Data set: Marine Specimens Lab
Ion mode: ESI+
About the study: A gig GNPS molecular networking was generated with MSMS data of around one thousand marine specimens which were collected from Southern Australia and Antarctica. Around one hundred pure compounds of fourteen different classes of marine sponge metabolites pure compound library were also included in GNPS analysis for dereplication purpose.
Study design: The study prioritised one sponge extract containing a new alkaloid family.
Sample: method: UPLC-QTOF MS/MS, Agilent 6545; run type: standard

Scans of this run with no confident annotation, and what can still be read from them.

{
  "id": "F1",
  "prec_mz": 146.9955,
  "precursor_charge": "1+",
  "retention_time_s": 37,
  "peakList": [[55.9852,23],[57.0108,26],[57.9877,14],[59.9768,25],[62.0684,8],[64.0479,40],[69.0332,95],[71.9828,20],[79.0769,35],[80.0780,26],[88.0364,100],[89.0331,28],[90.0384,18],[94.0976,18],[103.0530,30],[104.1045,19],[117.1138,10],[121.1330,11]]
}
Tentative composition C4H4ClN2O2+. This scan alone may not settle the call. Much of the strong signal is not assigned to this ion.

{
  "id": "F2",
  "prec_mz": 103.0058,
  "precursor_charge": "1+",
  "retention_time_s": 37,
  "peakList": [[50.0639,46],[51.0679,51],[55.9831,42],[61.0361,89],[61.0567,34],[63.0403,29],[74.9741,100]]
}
Reads as inorganic or metal-containing ion. This scan alone may not settle the call. Confidence 0.77.

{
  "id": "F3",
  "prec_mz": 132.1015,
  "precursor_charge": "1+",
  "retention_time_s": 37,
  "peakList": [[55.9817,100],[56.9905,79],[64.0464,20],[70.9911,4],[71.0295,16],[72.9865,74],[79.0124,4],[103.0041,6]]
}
Composition C6H14NO2+; not identified further. Much of the strong signal is not assigned to this ion.

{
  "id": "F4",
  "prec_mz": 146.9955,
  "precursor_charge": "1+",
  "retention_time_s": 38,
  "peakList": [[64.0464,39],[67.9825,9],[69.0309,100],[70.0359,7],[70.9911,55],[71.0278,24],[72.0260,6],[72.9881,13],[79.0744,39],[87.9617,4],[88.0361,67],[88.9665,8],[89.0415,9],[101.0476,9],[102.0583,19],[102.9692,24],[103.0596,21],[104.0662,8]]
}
Tentative composition C4H4ClN2O2+. This scan alone may not settle the call. Much of the strong signal is not assigned to this ion.

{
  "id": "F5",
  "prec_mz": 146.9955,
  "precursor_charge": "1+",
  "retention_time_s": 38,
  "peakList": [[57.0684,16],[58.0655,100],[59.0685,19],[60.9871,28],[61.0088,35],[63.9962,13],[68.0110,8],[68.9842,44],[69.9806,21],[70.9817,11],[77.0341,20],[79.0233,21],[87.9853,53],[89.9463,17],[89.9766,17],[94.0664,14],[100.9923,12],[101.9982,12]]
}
Reads as inorganic or metal-containing ion. This scan alone may not settle the call. Confidence 0.78.

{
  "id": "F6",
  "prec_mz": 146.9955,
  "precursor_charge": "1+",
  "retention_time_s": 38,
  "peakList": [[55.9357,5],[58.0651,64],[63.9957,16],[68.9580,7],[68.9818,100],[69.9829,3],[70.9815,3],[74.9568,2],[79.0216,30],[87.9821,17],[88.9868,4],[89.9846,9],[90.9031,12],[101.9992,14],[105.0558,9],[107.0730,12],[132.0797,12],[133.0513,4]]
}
Reads as inorganic or metal-containing ion. This scan alone may not settle the call. Confidence 0.78.

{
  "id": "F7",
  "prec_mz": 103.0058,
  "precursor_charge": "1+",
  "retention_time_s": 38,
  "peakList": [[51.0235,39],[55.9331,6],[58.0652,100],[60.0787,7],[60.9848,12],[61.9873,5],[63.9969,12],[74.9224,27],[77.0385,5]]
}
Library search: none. Formula: undetermined.

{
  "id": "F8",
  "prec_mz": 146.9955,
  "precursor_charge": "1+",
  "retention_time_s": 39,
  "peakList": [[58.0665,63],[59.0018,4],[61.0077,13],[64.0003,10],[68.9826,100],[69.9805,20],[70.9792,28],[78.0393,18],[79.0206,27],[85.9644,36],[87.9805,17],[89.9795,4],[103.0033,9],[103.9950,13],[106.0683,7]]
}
Reads as inorganic or metal-containing ion. Confidence 0.80.
